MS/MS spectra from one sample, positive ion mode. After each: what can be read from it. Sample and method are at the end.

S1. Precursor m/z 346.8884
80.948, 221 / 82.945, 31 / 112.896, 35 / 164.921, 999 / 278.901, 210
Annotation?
Reads as inorganic or metal-containing ion. Eluted at 0.6 min.

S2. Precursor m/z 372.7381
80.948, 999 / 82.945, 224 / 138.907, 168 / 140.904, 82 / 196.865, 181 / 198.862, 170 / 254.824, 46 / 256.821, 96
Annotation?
Reads as inorganic or metal-containing ion. Eluted at 0.7 min.

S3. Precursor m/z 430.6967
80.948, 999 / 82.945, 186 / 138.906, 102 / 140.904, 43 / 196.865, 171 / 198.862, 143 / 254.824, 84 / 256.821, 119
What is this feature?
Reads as inorganic or metal-containing ion. Eluted at 0.7 min.

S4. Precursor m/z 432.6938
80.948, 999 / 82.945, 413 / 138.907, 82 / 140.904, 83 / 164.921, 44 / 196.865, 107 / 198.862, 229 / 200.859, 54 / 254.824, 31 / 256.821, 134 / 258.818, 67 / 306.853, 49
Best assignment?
Reads as inorganic or metal-containing ion. Eluted at 0.7 min.

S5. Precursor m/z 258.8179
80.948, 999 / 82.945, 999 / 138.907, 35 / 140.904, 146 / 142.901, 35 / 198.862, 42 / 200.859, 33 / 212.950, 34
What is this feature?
Reads as inorganic or metal-containing ion. Eluted at 0.7 min.

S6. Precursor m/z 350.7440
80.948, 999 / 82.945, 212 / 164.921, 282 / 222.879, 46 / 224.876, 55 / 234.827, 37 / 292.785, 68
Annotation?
Reads as inorganic or metal-containing ion. Eluted at 0.7 min.

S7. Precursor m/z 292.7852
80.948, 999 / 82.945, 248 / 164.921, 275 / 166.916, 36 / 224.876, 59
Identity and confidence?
Reads as inorganic or metal-containing ion. Eluted at 0.7 min.

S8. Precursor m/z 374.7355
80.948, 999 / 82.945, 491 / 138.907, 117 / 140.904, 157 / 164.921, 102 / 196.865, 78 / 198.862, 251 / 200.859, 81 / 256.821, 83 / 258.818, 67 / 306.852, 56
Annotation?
Reads as inorganic or metal-containing ion. Eluted at 0.7 min.

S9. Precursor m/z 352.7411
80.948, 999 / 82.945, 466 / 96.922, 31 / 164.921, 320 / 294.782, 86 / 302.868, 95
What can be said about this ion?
Reads as inorganic or metal-containing ion. Eluted at 0.7 min.

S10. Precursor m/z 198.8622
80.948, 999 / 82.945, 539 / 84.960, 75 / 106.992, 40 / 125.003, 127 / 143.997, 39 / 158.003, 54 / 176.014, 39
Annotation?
Reads as inorganic or metal-containing ion. Eluted at 0.7 min.

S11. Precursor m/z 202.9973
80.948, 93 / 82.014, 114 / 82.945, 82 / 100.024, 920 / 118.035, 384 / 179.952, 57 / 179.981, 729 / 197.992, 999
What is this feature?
Reads as magnesium adduct ion (MgC4H7N2O4S+). Eluted at 0.7 min.

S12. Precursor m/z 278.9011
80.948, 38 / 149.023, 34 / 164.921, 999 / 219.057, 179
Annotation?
Reads as inorganic or metal-containing ion. Eluted at 0.7 min.

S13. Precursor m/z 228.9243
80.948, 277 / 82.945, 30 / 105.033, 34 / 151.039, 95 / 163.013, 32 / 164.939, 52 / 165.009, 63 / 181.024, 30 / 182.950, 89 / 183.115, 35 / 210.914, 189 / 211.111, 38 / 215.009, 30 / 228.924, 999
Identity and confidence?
Reads as inorganic or metal-containing ion. This scan alone may not settle the call. Eluted at 0.8 min.

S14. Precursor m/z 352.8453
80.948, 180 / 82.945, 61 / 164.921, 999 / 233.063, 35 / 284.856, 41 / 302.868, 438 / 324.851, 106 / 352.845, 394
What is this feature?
Reads as inorganic or metal-containing ion. Eluted at 0.8 min.

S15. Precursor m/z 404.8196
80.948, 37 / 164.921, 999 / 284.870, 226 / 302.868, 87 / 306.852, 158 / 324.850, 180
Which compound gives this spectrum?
Reads as inorganic or metal-containing ion. Eluted at 0.8 min.

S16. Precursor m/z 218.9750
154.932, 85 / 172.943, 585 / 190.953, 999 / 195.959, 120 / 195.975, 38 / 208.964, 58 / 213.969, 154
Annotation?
Reads as inorganic or metal-containing ion. Eluted at 0.8 min.

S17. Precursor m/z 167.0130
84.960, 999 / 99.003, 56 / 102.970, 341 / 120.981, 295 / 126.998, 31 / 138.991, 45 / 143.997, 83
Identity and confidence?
Reads as inorganic or metal-containing ion. Eluted at 0.8 min.

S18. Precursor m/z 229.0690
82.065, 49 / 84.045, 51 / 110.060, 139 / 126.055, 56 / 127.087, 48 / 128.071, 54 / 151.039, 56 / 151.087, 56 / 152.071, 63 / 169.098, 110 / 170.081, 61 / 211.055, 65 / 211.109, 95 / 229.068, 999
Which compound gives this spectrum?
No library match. No formula scored well. Small ions: 152.071 C8H10NO2+, 126.055 C6H8NO2+, 110.060 C6H8NO+, 84.045 C4H6NO+, 82.065 C5H8N+. Eluted at 0.9 min.

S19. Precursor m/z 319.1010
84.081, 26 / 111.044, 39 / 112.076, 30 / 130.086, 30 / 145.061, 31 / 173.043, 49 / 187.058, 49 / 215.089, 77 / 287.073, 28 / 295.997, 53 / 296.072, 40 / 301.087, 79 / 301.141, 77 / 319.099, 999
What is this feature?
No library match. No formula scored well. Losses from the precursor: C5H8O4 to 187.058, C6H10O4 to 173.043. Small ions: 145.061 C5H9N2O3+, 130.086 C6H12NO2+, 112.076 C6H10NO+, 111.044 C6H7O2+, 84.081 C5H10N+. Eluted at 0.9 min.

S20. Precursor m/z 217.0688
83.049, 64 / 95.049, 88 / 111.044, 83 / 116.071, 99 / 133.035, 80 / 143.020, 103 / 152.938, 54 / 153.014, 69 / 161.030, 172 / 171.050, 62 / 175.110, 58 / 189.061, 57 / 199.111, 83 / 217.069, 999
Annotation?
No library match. No formula scored well. Small ions: 83.049 C5H7O+. Eluted at 0.9 min.

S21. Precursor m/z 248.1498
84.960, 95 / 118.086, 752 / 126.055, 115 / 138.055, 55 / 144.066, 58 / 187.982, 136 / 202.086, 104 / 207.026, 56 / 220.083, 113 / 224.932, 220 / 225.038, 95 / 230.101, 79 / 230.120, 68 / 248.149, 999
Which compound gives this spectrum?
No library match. Tentative formulas, best first: C11H22NO5+ (score 0.14, explains 35%). Small ions: 144.066 C6H10NO3+, 118.086 C5H12NO2+. Eluted at 0.9 min.

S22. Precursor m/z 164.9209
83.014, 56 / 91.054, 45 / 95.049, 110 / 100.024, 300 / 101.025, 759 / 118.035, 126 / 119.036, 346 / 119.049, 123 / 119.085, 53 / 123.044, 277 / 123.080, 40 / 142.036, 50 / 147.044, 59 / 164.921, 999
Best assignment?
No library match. No formula scored well. Eluted at 0.9 min.

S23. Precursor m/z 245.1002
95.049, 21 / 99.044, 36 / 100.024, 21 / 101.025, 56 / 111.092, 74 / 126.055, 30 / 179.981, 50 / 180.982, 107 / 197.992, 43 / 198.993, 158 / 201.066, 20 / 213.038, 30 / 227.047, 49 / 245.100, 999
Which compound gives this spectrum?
Ion formula probably C9H18NaO6+. This scan alone may not settle the call. Eluted at 0.9 min.

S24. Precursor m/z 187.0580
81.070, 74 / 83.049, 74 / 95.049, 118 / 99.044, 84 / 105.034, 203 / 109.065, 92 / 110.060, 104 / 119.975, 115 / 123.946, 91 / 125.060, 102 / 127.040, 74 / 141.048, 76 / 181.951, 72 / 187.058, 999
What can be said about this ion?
Ion formula probably C6H12NaO5+. This scan alone may not settle the call. Eluted at 0.9 min.

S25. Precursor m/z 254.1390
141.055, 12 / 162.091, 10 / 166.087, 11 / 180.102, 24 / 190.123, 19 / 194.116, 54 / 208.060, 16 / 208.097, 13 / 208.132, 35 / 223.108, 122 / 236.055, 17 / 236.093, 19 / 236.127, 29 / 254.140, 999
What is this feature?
Ion formula probably C13H20NO4+. This scan alone may not settle the call. Eluted at 1.0 min.

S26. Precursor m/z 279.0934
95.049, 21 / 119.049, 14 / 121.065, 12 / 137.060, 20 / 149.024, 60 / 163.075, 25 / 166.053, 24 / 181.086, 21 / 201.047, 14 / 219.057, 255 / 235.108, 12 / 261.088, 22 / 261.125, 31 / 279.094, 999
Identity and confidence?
Ion formula probably C18H16OP+. Eluted at 1.0 min.

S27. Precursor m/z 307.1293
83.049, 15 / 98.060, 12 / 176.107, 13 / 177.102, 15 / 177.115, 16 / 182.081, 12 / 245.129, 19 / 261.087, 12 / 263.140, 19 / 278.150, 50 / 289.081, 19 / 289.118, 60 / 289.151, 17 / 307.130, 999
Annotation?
Ion formula probably C15H19N2O5+. Eluted at 1.0 min.

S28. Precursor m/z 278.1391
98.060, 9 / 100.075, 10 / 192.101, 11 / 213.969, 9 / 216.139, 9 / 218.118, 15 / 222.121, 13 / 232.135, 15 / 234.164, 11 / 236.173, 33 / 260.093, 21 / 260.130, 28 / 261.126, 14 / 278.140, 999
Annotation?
Ion C15H20NO4+, likely [M+H]+ of C15H19NO4; structure open. Eluted at 1.0 min.

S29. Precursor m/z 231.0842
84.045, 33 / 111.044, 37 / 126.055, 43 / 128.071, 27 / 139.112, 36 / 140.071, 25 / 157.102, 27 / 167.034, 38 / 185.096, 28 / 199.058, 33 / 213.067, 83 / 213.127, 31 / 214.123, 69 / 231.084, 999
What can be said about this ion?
Composition C8H16NaO6+; not identified further. This scan alone may not settle the call. Eluted at 1.1 min.

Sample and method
Source given for the study: environmental samples
Acquired on: Q Exactive
Material: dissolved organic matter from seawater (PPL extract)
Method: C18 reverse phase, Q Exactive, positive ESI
Extract: solid phase extraction (PPL), methanol
Project: Lab ETNP 2017 and 2018
Tags: DOM, marine metabolomes
Accession: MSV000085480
